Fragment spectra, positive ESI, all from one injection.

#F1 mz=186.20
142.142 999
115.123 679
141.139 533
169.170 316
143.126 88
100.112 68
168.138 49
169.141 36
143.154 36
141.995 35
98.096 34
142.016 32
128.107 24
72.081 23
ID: Unknown. It comes off at 1182 s.

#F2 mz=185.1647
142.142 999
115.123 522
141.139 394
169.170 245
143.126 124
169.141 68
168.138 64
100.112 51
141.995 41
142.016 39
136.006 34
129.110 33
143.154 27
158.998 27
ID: By mass alone: 169.170 C10H21N2+, 141.139 C8H17N2+, 115.123 C6H15N2+, 100.112 C6H14N+. It comes off at 1192 s.

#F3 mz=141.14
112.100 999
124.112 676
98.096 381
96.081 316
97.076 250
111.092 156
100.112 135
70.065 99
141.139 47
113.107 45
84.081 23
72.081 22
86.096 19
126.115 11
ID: By mass alone: 124.112 C8H14N+, 111.092 C6H11N2+, 100.112 C6H14N+, 98.096 C6H12N+, 97.076 C5H9N2+, 96.081 C6H10N+, 70.065 C4H8N+. It comes off at 1194 s.

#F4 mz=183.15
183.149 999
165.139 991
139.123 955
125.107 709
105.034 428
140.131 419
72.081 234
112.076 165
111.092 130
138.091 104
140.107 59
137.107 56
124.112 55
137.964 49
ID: By mass alone: 165.139 C10H17N2+, 139.123 C8H15N2+, 137.107 C8H13N2+, 125.107 C7H13N2+, 124.112 C8H14N+, 111.092 C6H11N2+, 72.081 C4H10N+. It comes off at 1224 s.

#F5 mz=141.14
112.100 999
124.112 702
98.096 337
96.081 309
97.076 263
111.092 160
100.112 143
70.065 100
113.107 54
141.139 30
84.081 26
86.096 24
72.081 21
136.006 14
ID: By mass alone: 124.112 C8H14N+, 113.107 C6H13N2+, 111.092 C6H11N2+, 100.112 C6H14N+, 98.096 C6H12N+, 97.076 C5H9N2+, 96.081 C6H10N+, 70.065 C4H8N+. It comes off at 1227 s.

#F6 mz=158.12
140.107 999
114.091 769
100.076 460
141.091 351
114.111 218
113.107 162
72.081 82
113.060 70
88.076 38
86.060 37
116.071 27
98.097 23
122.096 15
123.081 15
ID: Not annotated. It comes off at 1240 s.

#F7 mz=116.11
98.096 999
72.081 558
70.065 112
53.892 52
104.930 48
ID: No confident match or formula. It comes off at 1241 s.

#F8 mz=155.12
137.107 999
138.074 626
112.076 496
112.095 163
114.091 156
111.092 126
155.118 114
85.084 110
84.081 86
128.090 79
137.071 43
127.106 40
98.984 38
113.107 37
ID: Unknown. It comes off at 1247 s.

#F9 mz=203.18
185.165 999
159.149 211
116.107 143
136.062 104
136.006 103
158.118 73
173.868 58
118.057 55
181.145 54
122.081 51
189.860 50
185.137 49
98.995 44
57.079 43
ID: Unassigned. It comes off at 1257 s.

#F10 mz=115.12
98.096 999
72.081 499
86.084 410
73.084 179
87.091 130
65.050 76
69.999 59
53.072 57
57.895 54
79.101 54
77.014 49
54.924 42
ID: Not annotated. It comes off at 1279 s.

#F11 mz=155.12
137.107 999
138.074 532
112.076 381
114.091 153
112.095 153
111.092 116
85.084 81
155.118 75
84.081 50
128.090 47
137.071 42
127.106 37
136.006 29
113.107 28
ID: Unassigned. It comes off at 1281 s.

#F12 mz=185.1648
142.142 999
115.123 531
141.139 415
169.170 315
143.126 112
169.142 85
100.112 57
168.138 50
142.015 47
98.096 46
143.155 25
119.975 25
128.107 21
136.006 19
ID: By mass alone: 169.170 C10H21N2+, 141.139 C8H17N2+, 115.123 C6H15N2+, 100.112 C6H14N+. It comes off at 1286 s.

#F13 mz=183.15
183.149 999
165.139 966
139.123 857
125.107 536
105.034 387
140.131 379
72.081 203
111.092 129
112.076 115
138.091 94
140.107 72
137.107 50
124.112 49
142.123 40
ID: By mass alone: 165.139 C10H17N2+, 139.123 C8H15N2+, 137.107 C8H13N2+, 125.107 C7H13N2+, 124.112 C8H14N+, 111.092 C6H11N2+, 72.081 C4H10N+. It comes off at 1291 s.

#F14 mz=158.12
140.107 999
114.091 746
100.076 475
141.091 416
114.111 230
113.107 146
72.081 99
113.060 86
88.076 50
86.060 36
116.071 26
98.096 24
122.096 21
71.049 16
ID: Not annotated. It comes off at 1306 s.

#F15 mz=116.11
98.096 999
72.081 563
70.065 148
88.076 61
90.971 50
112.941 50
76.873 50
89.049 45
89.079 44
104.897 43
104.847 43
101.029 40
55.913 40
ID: No confident match or formula. It comes off at 1307 s.

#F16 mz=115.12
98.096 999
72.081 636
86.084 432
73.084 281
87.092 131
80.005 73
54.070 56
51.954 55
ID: No annotation. It comes off at 1312 s.

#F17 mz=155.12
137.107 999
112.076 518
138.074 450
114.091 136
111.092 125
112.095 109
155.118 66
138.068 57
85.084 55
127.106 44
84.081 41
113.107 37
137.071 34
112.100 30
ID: No confident match or formula. It comes off at 1313 s.

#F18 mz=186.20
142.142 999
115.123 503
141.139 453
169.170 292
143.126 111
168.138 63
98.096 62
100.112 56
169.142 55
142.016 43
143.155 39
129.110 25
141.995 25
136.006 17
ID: Unknown. It comes off at 1313 s.

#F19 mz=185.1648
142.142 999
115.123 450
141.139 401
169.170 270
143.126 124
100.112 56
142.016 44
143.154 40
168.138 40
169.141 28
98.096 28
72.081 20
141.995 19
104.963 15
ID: By mass alone: 169.170 C10H21N2+, 141.139 C8H17N2+, 115.123 C6H15N2+, 100.112 C6H14N+. It comes off at 1318 s.

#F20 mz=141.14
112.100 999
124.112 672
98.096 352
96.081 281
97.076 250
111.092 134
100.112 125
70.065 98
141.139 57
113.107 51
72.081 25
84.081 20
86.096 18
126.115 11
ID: By mass alone: 124.112 C8H14N+, 113.107 C6H13N2+, 111.092 C6H11N2+, 100.112 C6H14N+, 98.096 C6H12N+, 97.076 C5H9N2+, 96.081 C6H10N+, 70.065 C4H8N+. It comes off at 1326 s.

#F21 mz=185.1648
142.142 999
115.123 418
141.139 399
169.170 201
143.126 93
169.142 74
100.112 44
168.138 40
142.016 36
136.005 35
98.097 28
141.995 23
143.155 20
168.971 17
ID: By mass alone: 169.170 C10H21N2+, 141.139 C8H17N2+, 115.123 C6H15N2+. It comes off at 1351 s.

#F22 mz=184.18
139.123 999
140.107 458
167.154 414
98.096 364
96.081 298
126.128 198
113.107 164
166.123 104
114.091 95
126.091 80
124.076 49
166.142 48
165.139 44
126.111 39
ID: By mass alone: 167.154 C10H19N2+, 139.123 C8H15N2+, 126.128 C8H16N+, 113.107 C6H13N2+, 98.096 C6H12N+, 96.081 C6H10N+. It comes off at 1356 s.

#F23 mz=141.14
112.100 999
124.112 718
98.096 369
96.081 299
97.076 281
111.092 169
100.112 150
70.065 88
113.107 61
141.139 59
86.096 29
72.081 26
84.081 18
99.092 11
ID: By mass alone: 124.112 C8H14N+, 113.107 C6H13N2+, 111.092 C6H11N2+, 100.112 C6H14N+, 98.096 C6H12N+, 97.076 C5H9N2+, 96.081 C6H10N+, 70.065 C4H8N+. It comes off at 1358 s.

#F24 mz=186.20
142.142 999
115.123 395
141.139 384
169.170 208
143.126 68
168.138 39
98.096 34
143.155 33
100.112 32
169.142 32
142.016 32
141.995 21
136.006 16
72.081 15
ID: Unknown. It comes off at 1361 s.

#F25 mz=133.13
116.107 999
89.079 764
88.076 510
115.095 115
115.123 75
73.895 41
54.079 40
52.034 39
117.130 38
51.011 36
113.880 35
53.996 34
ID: No confident match or formula. It comes off at 1365 s.

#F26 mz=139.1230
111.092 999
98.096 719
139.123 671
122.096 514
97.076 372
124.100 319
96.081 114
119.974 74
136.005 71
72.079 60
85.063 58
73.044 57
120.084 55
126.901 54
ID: By mass alone: 122.096 C8H12N+, 111.092 C6H11N2+, 98.096 C6H12N+, 97.076 C5H9N2+, 96.081 C6H10N+. It comes off at 1371 s.

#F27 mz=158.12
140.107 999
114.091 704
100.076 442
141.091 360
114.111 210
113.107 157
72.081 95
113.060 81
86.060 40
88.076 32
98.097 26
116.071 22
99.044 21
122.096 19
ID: Unassigned. It comes off at 1371 s.

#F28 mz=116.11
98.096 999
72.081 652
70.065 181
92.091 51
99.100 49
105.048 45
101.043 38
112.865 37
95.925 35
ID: Unknown. It comes off at 1373 s.

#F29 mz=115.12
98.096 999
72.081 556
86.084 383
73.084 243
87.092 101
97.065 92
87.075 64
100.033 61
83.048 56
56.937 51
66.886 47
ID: No annotation. It comes off at 1378 s.

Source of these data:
Source given for the study: environmental samples
Mass spectrometer: LTQ Orbitrap Velos Pro
This injection: microcosm type: abiotic; health: hydraulic fracturing unimpacted; material: stream water; time: day 14; treatment: DBNPA biocide; setting: West Elk stream
Data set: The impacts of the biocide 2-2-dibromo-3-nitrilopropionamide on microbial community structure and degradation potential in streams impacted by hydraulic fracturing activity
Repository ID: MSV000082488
